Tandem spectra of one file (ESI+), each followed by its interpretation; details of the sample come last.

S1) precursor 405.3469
405.3474 : 999 = precursor, 364.3199 : 17 = C23H42NO2+ (loss of C2H3N), 344.2940 : 192 = C23H38NO+ (loss of C2H7NO), 285.2571 : 190 = C21H33+, 203.1799 : 15 = C15H23+,
189.1633 : 17 = C14H21+, 175.1484 : 20 = C13H19+, 163.1481 : 15 = C12H19+, 149.1325 : 21 = C11H17+, 135.1169 : 18 = C10H15+,
121.1012 : 94 = C9H13+, 86.0605 : 111 = C4H8NO+, 62.0607 : 95 = C2H8NO+, 60.0450 : 19 = C2H6NO+
Result: C25H45N2O2+; most likely C25H44N2O2 as [M+H]+. No structure assigned. Class: Steroids and steroid derivatives. Eluted at 332 s.
Candidates for C25H44N2O2 [M+H]+, with the chance of each: CC(=O)NC(C)C1CCC2C3CCC4CC([N+](C)(C)[O-])CCC4(C)C3CCC12C (in silico) 0.09 | CC(=O)NC1CCC2(C)C(CCC3C2CCC2(C)C3CCC2C(C)[N+](C)(C)[O-])C1 (in silico) 0.04 | other 0.87

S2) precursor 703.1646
505.1131 : 82 = C27H21O10+, 341.0639 : 66, 323.0543 : 699 = C18H11O6+, 323.0170 : 50, 313.0703 : 309 = C17H13O6+,
295.0595 : 459 = C17H11O5+, 277.0479 : 51, 181.0491 : 109 = C9H9O4+, 165.0544 : 999 = C9H9O3+, 147.0440 : 217 = C9H7O2+,
139.0387 : 73 = C7H7O3+, 135.0442 : 46 = C8H7O2+, 123.0441 : 341 = C7H7O2+, 119.0490 : 114 = C8H7O+
Result: Tentatively O=C(C=Cc1ccc(O)c2c1C(C(=O)OC(Cc1ccc(O)cc1)C(=O)O)C(c1ccc(O)c(O)c1)O2)OC(Cc1ccc(O)c(O)c1)C(=O)O or a related isomer (C36H30O15, [M+H]+). Eluted at 331 s.
Candidates for C36H30O15 [M+H]+, with the chance of each: O=C(C=Cc1ccc(O)c2c1C(C(=O)OC(Cc1ccc(O)cc1)C(=O)O)C(c1ccc(O)c(O)c1)O2)OC(Cc1ccc(O)c(O)c1)C(=O)O 0.18 | other 0.82

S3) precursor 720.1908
521.1071 : 94 = C27H21O11+, 505.1121 : 194 = C27H21O10+, 341.0654 : 77 = C18H13O7+, 323.0544 : 999 = C18H11O6+, 313.0706 : 203 = C17H13O6+,
297.0758 : 65 = C17H13O5+, 295.0597 : 496 = C17H11O5+, 181.0492 : 412 = C9H9O4+, 165.0544 : 792 = C9H9O3+, 147.0440 : 117 = C9H7O2+,
139.0387 : 182 = C7H7O3+, 135.0439 : 88 = C8H7O2+, 123.0440 : 156 = C7H7O2+, 119.0490 : 63 = C8H7O+
Result: Tentatively O=C(C=Cc1ccc(O)c2c1C(C(=O)OC(Cc1ccc(O)cc1)C(=O)O)C(c1ccc(O)c(O)c1)O2)OC(Cc1ccc(O)c(O)c1)C(=O)O or a related isomer (C36H30O15, [M+NH4]+). Class: 2-arylbenzofuran flavonoids. Eluted at 332 s.
Candidates for C36H30O15 [M+NH4]+, with the chance of each: O=C(C=Cc1ccc(O)c2c1C(C(=O)OC(Cc1ccc(O)cc1)C(=O)O)C(c1ccc(O)c(O)c1)O2)OC(Cc1ccc(O)c(O)c1)C(=O)O 0.32 | O=C(C=Cc1ccc(O)c2c1C(C(=O)OC(Cc1ccc(O)c(O)c1)C(=O)O)C(c1ccc(O)c(O)c1)O2)OC(Cc1ccc(O)cc1)C(=O)O (in silico) 0.07 | other 0.61

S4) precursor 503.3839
503.3832 : 999 = precursor, 458.3258 : 110 = C28H44NO4+ (loss of C2H7N), 398.3050 : 106 = C26H40NO2+, 380.2940 : 328, 376.2833 : 45 = C23H38NO3+,
358.2737 : 159 = C23H36NO2+, 338.2468 : 44, 316.2634 : 110 = C21H34NO+, 299.2364 : 52 = C21H31O+, 298.2525 : 213 = C21H32N+,
281.2264 : 68 = C21H29+, 202.1223 : 38 = C13H16NO+, 100.0758 : 52 = C5H10NO+, 83.0496 : 206 = C5H7O+
Result: Ion formula C30H51N2O4+; adduct and structure open. Class: Steroids and steroid derivatives. Eluted at 323 s.

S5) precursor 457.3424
457.3417 : 999 = precursor, 412.2842 : 34 = C26H38NO3+ (loss of C2H7N), 394.2715 : 84, 376.2629 : 34 = C26H34NO+ (loss of C2H11NO2), 337.1994 : 36,
337.1602 : 28, 314.2474 : 151 = C21H32NO+, 218.1177 : 72 = C13H16NO2+, 202.0867 : 29 = C12H12NO2+, 201.1637 : 48 = C15H21+,
194.1174 : 51 = C11H16NO2+, 165.0905 : 228 = C10H13O2+, 122.0598 : 34 = C7H8NO+, 83.0496 : 116 = C5H7O+
Result: C28H45N2O3+; most likely C28H44N2O3 as [M+H]+. No structure assigned. Class: Steroids and steroid derivatives. Eluted at 324 s.

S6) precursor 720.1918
505.1128 : 226 = C27H21O10+, 341.0650 : 50 = C18H13O7+, 323.0544 : 623 = C18H11O6+, 313.0703 : 238 = C17H13O6+, 297.0755 : 59 = C17H13O5+,
295.0597 : 410 = C17H11O5+, 165.0544 : 999 = C9H9O3+, 147.0440 : 177 = C9H7O2+, 123.0441 : 200 = C7H7O2+, 119.0491 : 104 = C8H7O+
Result: Tentatively O=C(C=Cc1ccc(O)c2c1C(C(=O)OC(Cc1ccc(O)cc1)C(=O)O)C(c1ccc(O)c(O)c1)O2)OC(Cc1ccc(O)c(O)c1)C(=O)O or a related isomer (C36H30O15, [M+NH4]+). Class: 2-arylbenzofuran flavonoids. Eluted at 329 s.
Candidates for C36H30O15 [M+NH4]+, with the chance of each: O=C(C=Cc1ccc(O)c2c1C(C(=O)OC(Cc1ccc(O)cc1)C(=O)O)C(c1ccc(O)c(O)c1)O2)OC(Cc1ccc(O)c(O)c1)C(=O)O 0.32 | O=C(C=Cc1ccc(O)c2c1C(C(=O)OC(Cc1ccc(O)c(O)c1)C(=O)O)C(c1ccc(O)c(O)c1)O2)OC(Cc1ccc(O)cc1)C(=O)O (in silico) 0.07 | other 0.61

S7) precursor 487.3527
456.3109 : 498 = C28H42NO4+ (loss of CH5N), 414.3010 : 107 = C26H40NO3+ (loss of C3H7NO), 396.2874 : 426, 378.2787 : 999 = C26H36NO+, 356.2568 : 424,
336.2317 : 103, 314.2487 : 193, 297.2211 : 305 = C21H29O+, 296.2370 : 490 = C21H30N+, 279.2104 : 310 = C21H27+,
177.1637 : 175 = C13H21+, 121.1012 : 113 = C9H13+, 100.0761 : 317 = C5H10NO+, 83.0496 : 745 = C5H7O+
Result: C29H47N2O4+; most likely C29H46N2O4 as [M+H]+. No structure assigned. Class: Steroids and steroid derivatives. Eluted at 325 s.

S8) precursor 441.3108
410.2689 : 167 = C26H36NO3+ (loss of CH5N), 392.2569 : 182, 310.2159 : 197 = C21H28NO+, 204.1023 : 65 = C12H14NO2+, 177.0544 : 52 = C10H9O3+,
165.0910 : 60 = C10H13O2+, 83.0496 : 999 = C5H7O+, 55.0552 : 80 = C4H7+
Result: C27H41N2O3+; most likely C27H40N2O3 as [M+H]+. No structure assigned. Class: Steroids and steroid derivatives. Eluted at 332 s.

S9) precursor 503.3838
503.3836 : 999 = precursor, 458.3244 : 131, 416.3148 : 56 = C26H42NO3+ (loss of C4H9NO), 398.3048 : 149 = C26H40NO2+, 380.2938 : 410,
358.2685 : 44, 316.2620 : 36, 299.2362 : 31 = C21H31O+, 298.2519 : 52 = C21H32N+, 281.2258 : 79 = C21H29+,
202.1223 : 47 = C13H16NO+, 188.1062 : 54 = C12H14NO+, 100.0759 : 99 = C5H10NO+, 83.0497 : 155 = C5H7O+
Result: Ion formula C30H51N2O4+; adduct and structure open. Class: Steroids and steroid derivatives. Eluted at 328 s.

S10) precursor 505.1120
505.1153 : 51 = precursor, 341.0650 : 160 = C18H13O7+, 323.0543 : 597 = C18H11O6+, 313.0699 : 226 = C17H13O6+, 297.0761 : 56 = C17H13O5+,
295.0596 : 700 = C17H11O5+, 281.0437 : 54 = C16H9O5+, 277.0488 : 149 = C17H9O4+, 253.0485 : 60 = C15H9O4+, 249.0540 : 129 = C16H9O3+,
165.0544 : 999 = C9H9O3+, 147.0437 : 423 = C9H7O2+, 123.0440 : 704 = C7H7O2+, 119.0491 : 309 = C8H7O+
Result: C27H21O10+; most likely C27H20O10 as [M+H]+. No structure assigned. Eluted at 332 s.

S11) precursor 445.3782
445.3778 : 999 = precursor, 404.3150 : 172, 400.3189 : 116, 382.3089 : 22, 316.2625 : 115 = C21H34NO+,
299.2356 : 68, 298.2535 : 22 = C21H32N+, 281.2252 : 44, 271.2408 : 21, 121.0651 : 14 = C8H9O+,
107.0491 : 32 = C7H7O+, 102.0916 : 288 = C5H12NO+, 100.0760 : 20 = C5H10NO+, 72.0813 : 13 = C4H10N+
Result: C28H49N2O2+; most likely C28H48N2O2 as [M+H]+. No structure assigned. Class: Steroids and steroid derivatives. Eluted at 326 s.
Candidates for C28H48N2O2 [M+H]+, with the chance of each: CC(C)CC(=O)NC1CCC2(C)C(CCC3C2CCC2(C)C3CCC2C(C)N(C)C)C1=O (in silico) 0.10 | other 0.90

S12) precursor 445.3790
445.3780 : 999 = precursor, 400.3204 : 102 = C26H42NO2+ (loss of C2H7N), 382.3097 : 188 = C26H40NO+ (loss of C2H9NO), 300.2678 : 47 = C21H34N+, 283.2414 : 81 = C21H31+,
109.1013 : 24 = C8H13+, 100.0759 : 589 = C5H10NO+, 83.0496 : 61 = C5H7O+
Result: C28H49N2O2+; most likely C28H48N2O2 as [M+H]+. No structure assigned. Class: Steroids and steroid derivatives. Eluted at 328 s.

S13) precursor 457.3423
457.3423 : 999 = precursor, 394.2737 : 86 = C26H36NO2+ (loss of C2H9NO), 376.2644 : 42, 337.2229 : 33, 337.1895 : 45,
337.1555 : 39, 218.1177 : 43 = C13H16NO2+, 202.0858 : 43 = C12H12NO2+, 201.1640 : 51 = C15H21+, 191.1069 : 38 = C12H15O2+,
165.0906 : 181 = C10H13O2+, 151.0761 : 41 = C9H11O2+, 83.0495 : 137 = C5H7O+, 70.0625 : 30
Result: C28H45N2O3+; most likely C28H44N2O3 as [M+H]+. No structure assigned. Class: Steroids and steroid derivatives. This scan alone may not settle the call. Eluted at 325 s.
Candidates for C28H44N2O3 [M+H]+, with the chance of each: CC(C)=CC(=O)NC1=CCC2(C)C(CC(O)C3C2CCC2(C)C3CCC2C(C)N(C)C)C1=O 0.19 | CC(C)=CC(=O)NC1=CCC2(C)C(CCC3C2CCC2(C)C3CC(O)C2C(C)N(C)C)C1=O 0.03 | other 0.78

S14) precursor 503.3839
503.3833 : 999 = precursor, 458.3255 : 108 = C28H44NO4+ (loss of C2H7N), 416.3155 : 32 = C26H42NO3+ (loss of C4H9NO), 398.3043 : 106 = C26H40NO2+, 380.2939 : 287,
376.2843 : 33 = C23H38NO3+, 358.2733 : 134 = C23H36NO2+, 338.2469 : 46, 316.2629 : 89 = C21H34NO+, 299.2367 : 38 = C21H31O+,
298.2522 : 182 = C21H32N+, 281.2256 : 68 = C21H29+, 100.0760 : 54 = C5H10NO+, 83.0496 : 199 = C5H7O+
Result: Ion formula C30H51N2O4+; adduct and structure open. Class: Steroids and steroid derivatives. Eluted at 324 s.

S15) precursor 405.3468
405.3469 : 999 = precursor, 344.2942 : 187 = C23H38NO+ (loss of C2H7NO), 285.2571 : 192 = C21H33+, 203.1792 : 14 = C15H23+, 189.1634 : 16 = C14H21+,
175.1478 : 21 = C13H19+, 163.1481 : 11 = C12H19+, 149.1325 : 19 = C11H17+, 135.1170 : 19 = C10H15+, 121.1013 : 93 = C9H13+,
86.0604 : 118 = C4H8NO+, 81.0704 : 8 = C6H9+, 62.0607 : 91 = C2H8NO+, 60.0452 : 21 = C2H6NO+
Result: C25H45N2O2+; most likely C25H44N2O2 as [M+H]+. No structure assigned. Class: Steroids and steroid derivatives. Eluted at 331 s.
Candidates for C25H44N2O2 [M+H]+, with the chance of each: CC(=O)NC(C)C1CCC2C3CCC4CC([N+](C)(C)[O-])CCC4(C)C3CCC12C (in silico) 0.09 | CC(=O)NC1CCC2(C)C(CCC3C2CCC2(C)C3CCC2C(C)[N+](C)(C)[O-])C1 (in silico) 0.04 | other 0.87

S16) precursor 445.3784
445.3783 : 999 = precursor, 404.3157 : 49, 400.3205 : 89 = C26H42NO2+ (loss of C2H7N), 316.2621 : 174, 311.2323 : 15,
299.2368 : 65 = C21H31O+, 298.2523 : 24 = C21H32N+, 281.2252 : 37, 271.2422 : 30 = C20H31+, 179.1788 : 12 = C13H23+,
121.0649 : 22 = C8H9O+, 107.0590 : 12, 107.0494 : 24 = C7H7O+, 102.0915 : 268 = C5H12NO+
Result: C28H49N2O2+; most likely C28H48N2O2 as [M+H]+. No structure assigned. Class: Steroids and steroid derivatives. Eluted at 325 s.
Candidates for C28H48N2O2 [M+H]+, with the chance of each: CC(C)CC(=O)NC1CCC2(C)C(CCC3C2CCC2(C)C3CCC2C(C)N(C)C)C1=O (in silico) 0.10 | other 0.90

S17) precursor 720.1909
505.1117 : 200 = C27H21O10+, 341.0643 : 53, 323.0543 : 651 = C18H11O6+, 313.0699 : 264 = C17H13O6+, 297.0751 : 61 = C17H13O5+,
295.0596 : 399 = C17H11O5+, 181.0494 : 66 = C9H9O4+, 165.0544 : 999 = C9H9O3+, 147.0438 : 154 = C9H7O2+, 139.0386 : 46 = C7H7O3+,
123.0440 : 199 = C7H7O2+, 119.0492 : 84 = C8H7O+
Result: Tentatively O=C(C=Cc1ccc(O)c2c1C(C(=O)OC(Cc1ccc(O)cc1)C(=O)O)C(c1ccc(O)c(O)c1)O2)OC(Cc1ccc(O)c(O)c1)C(=O)O or a related isomer (C36H30O15, [M+NH4]+). Class: 2-arylbenzofuran flavonoids. Eluted at 330 s.
Candidates for C36H30O15 [M+NH4]+, with the chance of each: O=C(C=Cc1ccc(O)c2c1C(C(=O)OC(Cc1ccc(O)cc1)C(=O)O)C(c1ccc(O)c(O)c1)O2)OC(Cc1ccc(O)c(O)c1)C(=O)O 0.32 | O=C(C=Cc1ccc(O)c2c1C(C(=O)OC(Cc1ccc(O)c(O)c1)C(=O)O)C(c1ccc(O)c(O)c1)O2)OC(Cc1ccc(O)cc1)C(=O)O (in silico) 0.07 | other 0.61

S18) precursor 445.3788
445.3781 : 999 = precursor, 400.3204 : 101 = C26H42NO2+ (loss of C2H7N), 382.3097 : 122 = C26H40NO+ (loss of C2H9NO), 300.2679 : 143 = C21H34N+, 283.2417 : 48 = C21H31+,
100.0759 : 431 = C5H10NO+, 83.0496 : 62 = C5H7O+
Result: C28H49N2O2+; most likely C28H48N2O2 as [M+H]+. No structure assigned. Class: Steroids and steroid derivatives. Eluted at 332 s.

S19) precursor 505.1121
505.1115 : 62 = precursor, 341.0647 : 159 = C18H13O7+, 323.0543 : 641 = C18H11O6+, 313.0698 : 228 = C17H13O6+, 297.0746 : 66 = C17H13O5+,
295.0596 : 660 = C17H11O5+, 279.0647 : 55 = C17H11O4+, 277.0491 : 142 = C17H9O4+, 253.0489 : 62 = C15H9O4+, 249.0543 : 106 = C16H9O3+,
165.0544 : 999 = C9H9O3+, 147.0438 : 422 = C9H7O2+, 123.0440 : 701 = C7H7O2+, 119.0492 : 297 = C8H7O+
Result: C27H21O10+; most likely C27H20O10 as [M+H]+. No structure assigned. Eluted at 331 s.

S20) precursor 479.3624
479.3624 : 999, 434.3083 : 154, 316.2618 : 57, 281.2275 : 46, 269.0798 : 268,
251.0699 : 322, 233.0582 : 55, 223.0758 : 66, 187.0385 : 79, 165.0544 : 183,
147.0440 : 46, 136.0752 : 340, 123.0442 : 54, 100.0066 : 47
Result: Ion formula C31H47N2O2+; adduct and structure open. This scan alone may not settle the call. Eluted at 330 s.

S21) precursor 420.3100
420.3100 : 999 = precursor, 299.2366 : 79 = C21H31O+, 281.2260 : 160, 257.2257 : 20 = C19H29+, 217.1583 : 32 = C15H21O+,
199.1479 : 28 = C15H19+, 189.1273 : 77 = C13H17O+, 171.1163 : 24 = C13H15+, 159.1166 : 18 = C12H15+, 147.1168 : 16 = C11H15+,
99.0808 : 45 = C6H11O+, 85.0652 : 87 = C5H9O+, 62.0607 : 357 = C2H8NO+
Result: Ion formula probably C25H42NO4+. Eluted at 333 s.

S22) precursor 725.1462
725.1469 : 881 = precursor, 561.0991 : 999 = C27H22NaO12+, 545.1042 : 899 = C27H22NaO11+, 543.0873 : 69, 527.0937 : 373 = C27H20NaO10+,
517.1105 : 380 = C26H22NaO10+, 381.0570 : 594 = C18H14NaO8+, 363.0471 : 678 = C18H12NaO7+, 362.0385 : 633 = C18H11NaO7+•, 345.0368 : 84 = C18H10NaO6+,
337.0677 : 352 = C17H14NaO6+, 319.0578 : 322 = C17H12NaO5+, 221.0414 : 401 = C9H10NaO5+, 165.0547 : 72 = C9H9O3+
Result: Tentatively O=C(C=Cc1ccc(O)c2c1C(C(=O)OC(Cc1ccc(O)cc1)C(=O)O)C(c1ccc(O)c(O)c1)O2)OC(Cc1ccc(O)c(O)c1)C(=O)O or a related isomer (C36H30O15, [M+Na]+). Eluted at 331 s.
Candidates for C36H30O15 [M+Na]+, with the chance of each: O=C(C=Cc1ccc(O)c2c1C(C(=O)OC(Cc1ccc(O)cc1)C(=O)O)C(c1ccc(O)c(O)c1)O2)OC(Cc1ccc(O)c(O)c1)C(=O)O 0.35 | O=C(C=Cc1ccc(O)c2c1C(C(=O)OC(Cc1ccc(O)c(O)c1)C(=O)O)C(c1ccc(O)c(O)c1)O2)OC(Cc1ccc(O)cc1)C(=O)O (in silico) 0.03 | other 0.62

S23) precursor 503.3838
503.3834 : 999 = precursor, 458.3252 : 102 = C28H44NO4+ (loss of C2H7N), 440.3125 : 23, 416.3167 : 34 = C26H42NO3+ (loss of C4H9NO), 398.3046 : 135 = C26H40NO2+,
380.2939 : 367, 358.2750 : 31, 299.2362 : 53 = C21H31O+, 298.2513 : 65, 281.2259 : 78 = C21H29+,
202.1222 : 43 = C13H16NO+, 188.1063 : 41 = C12H14NO+, 100.0759 : 81 = C5H10NO+, 83.0496 : 142 = C5H7O+
Result: Ion formula C30H51N2O4+; adduct and structure open. Class: Steroids and steroid derivatives. Eluted at 327 s.

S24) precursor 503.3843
503.3833 : 999 = precursor, 458.3253 : 105 = C28H44NO4+ (loss of C2H7N), 416.3156 : 43 = C26H42NO3+ (loss of C4H9NO), 398.3047 : 101 = C26H40NO2+, 380.2938 : 311,
358.2733 : 104 = C23H36NO2+, 316.2630 : 74 = C21H34NO+, 299.2367 : 46 = C21H31O+, 298.2520 : 146 = C21H32N+, 281.2256 : 64 = C21H29+,
202.1221 : 29 = C13H16NO+, 188.1065 : 32 = C12H14NO+, 100.0760 : 56 = C5H10NO+, 83.0496 : 185 = C5H7O+
Result: Ion formula C30H51N2O4+; adduct and structure open. Class: Steroids and steroid derivatives. Eluted at 325 s.

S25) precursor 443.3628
443.3628 : 999 = precursor, 398.3055 : 213 = C26H40NO2+ (loss of C2H7N), 380.2944 : 92 = C26H38NO+ (loss of C2H9NO), 299.2358 : 44 = C21H31O+, 298.2524 : 57 = C21H32N+,
297.2212 : 38 = C21H29O+, 281.2256 : 79 = C21H29+, 177.1637 : 38 = C13H21+, 165.0909 : 94 = C10H13O2+, 107.0493 : 33 = C7H7O+,
102.0917 : 69 = C5H12NO+, 100.0760 : 392 = C5H10NO+, 83.0496 : 150 = C5H7O+, 72.0813 : 766 = C4H10N+
Result: C28H47N2O2+; most likely C28H46N2O2 as [M+H]+. No structure assigned. Class: Steroids and steroid derivatives. Eluted at 324 s.

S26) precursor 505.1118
341.0655 : 183 = C18H13O7+, 323.0544 : 657 = C18H11O6+, 313.0695 : 252 = C17H13O6+, 297.0757 : 65 = C17H13O5+, 295.0596 : 731 = C17H11O5+,
281.0449 : 61 = C16H9O5+, 279.0654 : 56 = C17H11O4+, 277.0491 : 174 = C17H9O4+, 267.0655 : 65 = C16H11O4+, 249.0540 : 145 = C16H9O3+,
165.0544 : 999 = C9H9O3+, 147.0438 : 456 = C9H7O2+, 123.0440 : 770 = C7H7O2+, 119.0492 : 302 = C8H7O+
Result: C27H21O10+; most likely C27H20O10 as [M+H]+. No structure assigned. Eluted at 329 s.

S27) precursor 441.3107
441.3095 : 61 = precursor, 410.2685 : 111 = C26H36NO3+ (loss of CH5N), 392.2574 : 203 = C26H34NO2+ (loss of CH7NO), 310.2158 : 228 = C21H28NO+, 83.0496 : 999 = C5H7O+,
55.0549 : 86 = C4H7+
Result: C27H41N2O3+; most likely C27H40N2O3 as [M+H]+. No structure assigned. Class: Steroids and steroid derivatives. Eluted at 331 s.

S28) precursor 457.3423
457.3408 : 999 = precursor, 340.9376 : 64, 337.3327 : 77, 337.2273 : 60, 337.1933 : 104,
337.1586 : 106, 312.2324 : 82 = C21H30NO+, 218.1168 : 113 = C13H16NO2+, 205.1220 : 97 = C13H17O2+, 201.1637 : 83 = C15H21+,
165.0911 : 521 = C10H13O2+, 126.1682 : 49, 83.0497 : 430 = C5H7O+, 51.0426 : 44
Result: C28H45N2O3+; most likely C28H44N2O3 as [M+H]+. No structure assigned. Class: Steroids and steroid derivatives. This scan alone may not settle the call. Eluted at 328 s.
Candidates for C28H44N2O3 [M+H]+, with the chance of each: CC(C)=CC(=O)NC1=CCC2(C)C(CC(O)C3C2CCC2(C)C3CCC2C(C)N(C)C)C1=O 0.19 | CC(C)=CC(=O)NC1=CCC2(C)C(CCC3C2CCC2(C)C3CC(O)C2C(C)N(C)C)C1=O 0.03 | other 0.78

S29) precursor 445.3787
445.3781 : 999 = precursor, 400.3194 : 79, 382.3094 : 170 = C26H40NO+ (loss of C2H9NO), 300.2675 : 47 = C21H34N+, 283.2424 : 63 = C21H31+,
123.1168 : 24 = C9H15+, 100.0759 : 523 = C5H10NO+, 83.0495 : 55 = C5H7O+
Result: C28H49N2O2+; most likely C28H48N2O2 as [M+H]+. No structure assigned. Class: Steroids and steroid derivatives. Eluted at 330 s.

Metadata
Source: Zamioculcas zamiifolia
Acquired on: Orbitrap Fusion
Material: stem
Setting: botanical garden, adult live plants
Data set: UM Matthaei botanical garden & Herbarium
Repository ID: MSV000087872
